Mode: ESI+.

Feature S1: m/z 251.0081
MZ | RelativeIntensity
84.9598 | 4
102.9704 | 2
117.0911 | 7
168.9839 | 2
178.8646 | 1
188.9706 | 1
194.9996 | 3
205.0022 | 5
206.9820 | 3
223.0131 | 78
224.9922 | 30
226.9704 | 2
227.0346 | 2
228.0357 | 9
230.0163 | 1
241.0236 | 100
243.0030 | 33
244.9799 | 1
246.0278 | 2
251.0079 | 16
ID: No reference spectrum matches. No confident formula. Precursor loses CO to 223.0131. tR 3.9 min.

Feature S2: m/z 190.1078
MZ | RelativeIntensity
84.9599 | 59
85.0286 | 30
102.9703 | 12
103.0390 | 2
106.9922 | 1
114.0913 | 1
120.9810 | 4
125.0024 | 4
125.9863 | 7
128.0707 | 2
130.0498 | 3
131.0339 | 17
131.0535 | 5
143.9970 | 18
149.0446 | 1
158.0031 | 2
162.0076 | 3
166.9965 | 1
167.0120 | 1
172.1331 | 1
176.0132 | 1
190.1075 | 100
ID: Tentative composition C8H16NO4+. This spectrum alone may not be enough to confirm it. tR 0.4 min.

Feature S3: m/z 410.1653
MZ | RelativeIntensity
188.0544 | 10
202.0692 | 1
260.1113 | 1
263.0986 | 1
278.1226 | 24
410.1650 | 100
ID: C15H25N5NaO7+; most likely C15H25N5O7 as [M+Na]+. No structure assigned. This ion alone may not settle the call. tR 0.5 min.
Peak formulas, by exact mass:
- m/z 410.1650 C15H25N5NaO7+ (precursor)
- m/z 278.1226 C10H17N5NaO3+ (loss of C5H8O4)
- m/z 188.0544 C6H7N5NaO+

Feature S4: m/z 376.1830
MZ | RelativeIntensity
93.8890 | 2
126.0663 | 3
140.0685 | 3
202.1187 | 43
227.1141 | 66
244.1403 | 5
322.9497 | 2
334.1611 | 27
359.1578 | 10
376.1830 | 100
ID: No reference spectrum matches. No confident formula. tR 0.5 min.

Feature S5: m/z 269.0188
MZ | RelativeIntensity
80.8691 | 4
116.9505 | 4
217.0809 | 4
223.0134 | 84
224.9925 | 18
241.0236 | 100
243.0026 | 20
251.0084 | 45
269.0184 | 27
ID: Reads as metal adduct ion. tR 3.9 min.

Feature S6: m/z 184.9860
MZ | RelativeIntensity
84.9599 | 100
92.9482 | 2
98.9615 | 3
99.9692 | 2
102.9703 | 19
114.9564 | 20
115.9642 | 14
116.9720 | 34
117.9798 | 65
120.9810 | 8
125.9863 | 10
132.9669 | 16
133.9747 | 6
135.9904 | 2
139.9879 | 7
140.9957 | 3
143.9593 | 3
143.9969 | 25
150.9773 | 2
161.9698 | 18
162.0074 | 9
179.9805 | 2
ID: Reads as inorganic or metal-containing ion. tR 0.4 min.

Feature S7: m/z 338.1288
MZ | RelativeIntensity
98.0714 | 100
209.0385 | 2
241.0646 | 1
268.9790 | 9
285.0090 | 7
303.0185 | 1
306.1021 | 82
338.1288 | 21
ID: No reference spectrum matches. Ranked ion formulas (unconfirmed): C22H16N3O+ (76% of fragment height); C14H20N5O3S+ (76% of fragment height). The first would be C22H15N3O as [M+H]+. Precursor loses CH4O to 306.1021. Fragments with one fitting formula: 98.0714 C4H8N3+. tR 3.9 min.

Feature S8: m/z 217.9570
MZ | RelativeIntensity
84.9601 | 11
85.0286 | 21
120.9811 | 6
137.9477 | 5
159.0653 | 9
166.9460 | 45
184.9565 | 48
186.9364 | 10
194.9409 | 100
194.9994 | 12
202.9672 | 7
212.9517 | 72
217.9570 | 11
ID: Reads as inorganic or metal-containing ion. tR 0.5 min.

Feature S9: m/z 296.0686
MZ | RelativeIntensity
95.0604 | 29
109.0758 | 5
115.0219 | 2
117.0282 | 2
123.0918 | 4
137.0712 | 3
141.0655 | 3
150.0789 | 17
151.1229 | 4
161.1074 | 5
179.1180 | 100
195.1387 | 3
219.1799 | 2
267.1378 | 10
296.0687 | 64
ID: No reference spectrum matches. No confident formula. Fragments with one fitting formula: 161.1074 C10H13N2+, 109.0758 C6H9N2+, 95.0604 C5H7N2+. tR 7.5 min.

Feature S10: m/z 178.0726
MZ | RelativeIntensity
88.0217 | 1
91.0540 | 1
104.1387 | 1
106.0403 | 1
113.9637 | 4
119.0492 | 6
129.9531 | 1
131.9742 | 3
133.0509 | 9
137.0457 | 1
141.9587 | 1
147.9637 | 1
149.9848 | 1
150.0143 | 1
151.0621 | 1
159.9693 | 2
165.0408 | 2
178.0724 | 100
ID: Tentative composition C7H8N5O+. tR 0.7 min.

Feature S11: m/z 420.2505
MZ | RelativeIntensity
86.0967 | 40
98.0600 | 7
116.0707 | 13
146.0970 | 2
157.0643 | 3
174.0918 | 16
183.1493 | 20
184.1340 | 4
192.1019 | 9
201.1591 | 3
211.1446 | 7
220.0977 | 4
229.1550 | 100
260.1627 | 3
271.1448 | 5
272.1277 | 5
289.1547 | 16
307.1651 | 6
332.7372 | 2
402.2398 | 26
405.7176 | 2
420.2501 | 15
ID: C22H34N3O5+; most likely C22H33N3O5 as [M+H]+. No structure assigned. tR 5.4 min.
Peak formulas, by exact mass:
- m/z 420.2501 C22H34N3O5+ (precursor)
- m/z 402.2398 C22H32N3O4+ (loss of H2O)
- m/z 307.1651 C16H23N2O4+ (loss of C6H11NO)
- m/z 289.1547 C16H21N2O3+ (loss of C6H13NO2)
- m/z 272.1277 C16H18NO3+ (loss of C6H16N2O2)
- m/z 271.1448 C16H19N2O2+ (loss of C6H15NO3)
- m/z 229.1550 C11H21N2O3+ (loss of C11H13NO2)
- m/z 211.1446 C11H19N2O2+
- m/z 192.1019 C11H14NO2+
- m/z 184.1340 C10H18NO2+
- m/z 183.1493 C10H19N2O+
- m/z 174.0918 C11H12NO+
- m/z 116.0707 C5H10NO2+
- m/z 98.0600 C5H8NO+
- m/z 86.0967 C5H12N+

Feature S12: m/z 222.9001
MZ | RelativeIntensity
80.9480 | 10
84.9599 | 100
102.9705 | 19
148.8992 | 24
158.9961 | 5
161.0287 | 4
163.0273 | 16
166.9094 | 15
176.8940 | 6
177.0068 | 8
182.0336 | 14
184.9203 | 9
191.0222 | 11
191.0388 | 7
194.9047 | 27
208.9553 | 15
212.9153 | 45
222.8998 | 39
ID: Reads as inorganic or metal-containing ion. tR 0.3 min.

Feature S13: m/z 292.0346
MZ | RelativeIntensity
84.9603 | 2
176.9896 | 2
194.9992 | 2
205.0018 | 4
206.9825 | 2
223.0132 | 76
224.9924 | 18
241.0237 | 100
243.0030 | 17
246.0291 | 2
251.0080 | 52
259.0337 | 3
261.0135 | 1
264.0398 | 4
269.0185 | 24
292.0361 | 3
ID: Reads as metal adduct ion. tR 3.9 min.

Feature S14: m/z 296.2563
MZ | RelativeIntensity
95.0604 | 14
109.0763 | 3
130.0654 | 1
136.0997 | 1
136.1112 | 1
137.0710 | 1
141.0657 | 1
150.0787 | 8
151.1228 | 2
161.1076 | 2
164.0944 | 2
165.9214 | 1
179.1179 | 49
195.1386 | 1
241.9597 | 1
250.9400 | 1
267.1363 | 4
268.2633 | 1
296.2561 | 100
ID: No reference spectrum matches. No confident formula. Fragments with one fitting formula: 95.0604 C5H7N2+. tR 7.5 min.

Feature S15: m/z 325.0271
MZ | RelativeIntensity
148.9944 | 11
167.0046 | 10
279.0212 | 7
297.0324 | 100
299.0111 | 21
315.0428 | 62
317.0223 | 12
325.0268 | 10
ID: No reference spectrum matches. No confident formula. Precursor loses CO to 297.0324, C6H8O6 to 148.9944. tR 6.7 min.

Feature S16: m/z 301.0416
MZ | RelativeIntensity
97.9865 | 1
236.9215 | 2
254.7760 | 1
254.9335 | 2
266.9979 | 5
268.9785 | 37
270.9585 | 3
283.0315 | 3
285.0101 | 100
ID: Reads as siloxane background ion. tR 5.3 min.

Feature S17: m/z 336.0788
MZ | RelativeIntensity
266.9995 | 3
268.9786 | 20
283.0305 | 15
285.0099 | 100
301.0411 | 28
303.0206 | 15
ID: Reads as siloxane background ion. tR 4.8 min.

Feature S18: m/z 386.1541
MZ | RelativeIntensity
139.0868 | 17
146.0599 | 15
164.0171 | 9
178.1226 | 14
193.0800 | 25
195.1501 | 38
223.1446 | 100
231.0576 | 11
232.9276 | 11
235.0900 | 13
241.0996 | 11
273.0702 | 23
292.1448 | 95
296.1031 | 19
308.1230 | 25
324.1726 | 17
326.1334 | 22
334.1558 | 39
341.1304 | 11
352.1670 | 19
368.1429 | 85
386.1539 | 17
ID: C20H24N3O3S+; most likely C20H23N3O3S as [M+H]+. No structure assigned. tR 6.3 min.
Peak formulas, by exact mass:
- m/z 386.1539 C20H24N3O3S+ (precursor)
- m/z 368.1429 C20H22N3O2S+ (loss of H2O)
- m/z 352.1670 C20H22N3O3+ (loss of H2S)
- m/z 334.1558 C20H20N3O2+ (loss of H4OS)
- m/z 326.1334 C18H20N3OS+ (loss of C2H4O2)
- m/z 324.1726 C19H22N3O2+ (loss of CH2OS)
- m/z 296.1031 C16H14N3O3+ (loss of C4H10S)
- m/z 292.1448 C18H18N3O+ (loss of C2H6O2S)
- m/z 273.0702 C14H13N2O2S+ (loss of C6H11NO)
- m/z 241.0996 C11H17N2O2S+ (loss of C9H7NO)
- m/z 235.0900 C12H15N2OS+ (loss of C8H9NO2)
- m/z 223.1446 C12H19N2O2+ (loss of C8H5NOS)
- m/z 195.1501 C11H19N2O+ (loss of C9H5NO2S)
- m/z 193.0800 C10H13N2S+ (loss of C10H11NO3)
- m/z 178.1226 C11H16NO+
- m/z 164.0171 C8H6NOS+
- m/z 146.0599 C9H8NO+
- m/z 139.0868 C7H11N2O+

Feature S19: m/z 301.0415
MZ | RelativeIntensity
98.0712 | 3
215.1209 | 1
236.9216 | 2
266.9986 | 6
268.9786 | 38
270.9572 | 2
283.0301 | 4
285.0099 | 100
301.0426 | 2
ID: Reads as siloxane background ion. tR 4.8 min.

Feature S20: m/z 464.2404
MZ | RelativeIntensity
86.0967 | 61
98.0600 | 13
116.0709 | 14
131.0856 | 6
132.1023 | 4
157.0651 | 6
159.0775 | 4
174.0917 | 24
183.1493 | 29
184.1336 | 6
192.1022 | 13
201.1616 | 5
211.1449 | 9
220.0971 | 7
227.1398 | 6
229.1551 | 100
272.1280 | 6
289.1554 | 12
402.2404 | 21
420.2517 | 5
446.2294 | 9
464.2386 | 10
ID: C23H34N3O7+; most likely C23H33N3O7 as [M+H]+. No structure assigned. tR 5.1 min.
Peak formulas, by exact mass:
- m/z 464.2386 C23H34N3O7+ (precursor)
- m/z 446.2294 C23H32N3O6+ (loss of H2O)
- m/z 420.2517 C22H34N3O5+ (loss of CO2)
- m/z 402.2404 C22H32N3O4+ (loss of CH2O3)
- m/z 289.1554 C16H21N2O3+ (loss of C7H13NO4)
- m/z 272.1280 C16H18NO3+ (loss of C7H16N2O4)
- m/z 229.1551 C11H21N2O3+
- m/z 227.1398 C11H19N2O3+
- m/z 220.0971 C12H14NO3+
- m/z 211.1449 C11H19N2O2+
- m/z 192.1022 C11H14NO2+
- m/z 184.1336 C10H18NO2+
- m/z 183.1493 C10H19N2O+
- m/z 174.0917 C11H12NO+
- m/z 157.0651 C11H9O+
- m/z 131.0856 C10H11+
- m/z 116.0709 C5H10NO2+
- m/z 98.0600 C5H8NO+
- m/z 86.0967 C5H12N+

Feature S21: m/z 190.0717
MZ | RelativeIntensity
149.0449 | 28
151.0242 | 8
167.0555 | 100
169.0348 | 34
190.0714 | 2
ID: Reads as siloxane background ion. tR 3.9 min.

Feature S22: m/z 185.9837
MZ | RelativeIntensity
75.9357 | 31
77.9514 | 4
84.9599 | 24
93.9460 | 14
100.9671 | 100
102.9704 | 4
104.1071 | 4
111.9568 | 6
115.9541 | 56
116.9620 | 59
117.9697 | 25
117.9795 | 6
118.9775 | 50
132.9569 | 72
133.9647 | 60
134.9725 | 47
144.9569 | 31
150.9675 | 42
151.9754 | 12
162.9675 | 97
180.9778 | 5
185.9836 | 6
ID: Reads as inorganic or metal-containing ion. tR 0.3 min.

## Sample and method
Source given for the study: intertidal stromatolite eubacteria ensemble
Instrument: Q Exactive
Preparation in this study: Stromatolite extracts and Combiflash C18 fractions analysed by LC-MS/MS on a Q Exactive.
Material: stromatolite
Flag: 10
Setting: intertidal pool
Study: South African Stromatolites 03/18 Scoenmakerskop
